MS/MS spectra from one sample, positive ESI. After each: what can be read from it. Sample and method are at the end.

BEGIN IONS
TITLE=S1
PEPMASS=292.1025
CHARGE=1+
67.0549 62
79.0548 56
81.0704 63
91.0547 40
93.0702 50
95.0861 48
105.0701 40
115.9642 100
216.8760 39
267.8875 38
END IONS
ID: Ion formula probably C11H18NO8+. This scan alone may not settle the call. (p = 0.87). Observed at 344 s.
Chance of each structure: 5-N-Acetyl-2-deoxy-2,3-didehydro-neuraminic acid, CC(=O)NC1C(O)C=C(C(=O)O)OC1C(O)C(O)CO as [M+H]+, p=27%; N-acetylneuraminate, CC(=O)NC1C(O)CC(O)(C(=O)O)OC1C(O)C(O)CO as [M+H-H2O]+, p=8%; CC(=O)NC1C2CC(O)(OC1C(O)C(O)CO)C(=O)O2 as [M+H]+, p=7%; N-acetyl-2,7-anhydro-alpha-neuraminic acid, CC(=O)NC1C(O)CC2(C(=O)O)OC(C(O)CO)C1O2 as [M+H]+, p=5%; CC(=O)NC1C=C(C(=O)O)OC(C(O)C(O)CO)C1O as [M+H]+, p=5%; other, p=48%

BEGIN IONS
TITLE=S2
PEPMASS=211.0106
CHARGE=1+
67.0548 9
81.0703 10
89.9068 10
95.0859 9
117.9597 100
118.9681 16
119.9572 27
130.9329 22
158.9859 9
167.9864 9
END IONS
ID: Reads as inorganic or metal-containing ion. (p = 0.80). Observed at 345 s.

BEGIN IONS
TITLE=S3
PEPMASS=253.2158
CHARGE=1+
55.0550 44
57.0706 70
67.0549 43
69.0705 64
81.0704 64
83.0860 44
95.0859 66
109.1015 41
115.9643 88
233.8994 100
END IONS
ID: Low-mass fragments fit 95.0859 C7H11+, 69.0705 C5H9+, 57.0706 C4H9+. Observed at 344 s.

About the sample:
Sample origin: Mus musculus
Instrument: Q Exactive
Study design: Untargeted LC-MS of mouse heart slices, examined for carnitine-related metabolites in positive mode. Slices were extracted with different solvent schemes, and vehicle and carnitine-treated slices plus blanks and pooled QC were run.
Sample metadata: extract: methanol-water (1:1); method: C8 column, positive mode, Q Exactive; material: heart slices; treatment: carnitine; latitude and longitude as deposited: 35.19 N, 97.44 W
Project: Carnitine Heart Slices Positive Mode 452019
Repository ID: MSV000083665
